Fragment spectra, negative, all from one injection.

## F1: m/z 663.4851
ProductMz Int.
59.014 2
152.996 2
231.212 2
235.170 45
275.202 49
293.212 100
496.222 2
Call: Candidate ion formulas, none certain: C39H67O8- (score 0.82, explains 75%). Top candidate: [M-H]- of C39H68O8. Under C39H67O8-: main product ions: 293.212 C18H29O3-, 275.202 C18H27O2-, 235.170 C15H23O2-. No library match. Energy setting: 27.5.

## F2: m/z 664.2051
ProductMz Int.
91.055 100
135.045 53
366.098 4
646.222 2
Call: By mass alone: 91.055 C7H7-. Candidate ion formulas, none certain: C34H34NO13- (score 0.27, explains 77%). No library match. Energy setting: 27.5.

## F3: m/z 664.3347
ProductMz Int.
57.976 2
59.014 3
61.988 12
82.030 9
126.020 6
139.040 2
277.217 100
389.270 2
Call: Candidate ion formulas, none certain: C34H50NO12- (score 0.78, explains 74%). Under C34H50NO12-: assigned ions: 277.217 C18H29O2-, 126.020 C5H4NO3-, 82.030 C4H4NO-. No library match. Energy setting: 27.5.

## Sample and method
Organism listed for the study: Coptis chinensis
Instrument: Q Exactive
Study: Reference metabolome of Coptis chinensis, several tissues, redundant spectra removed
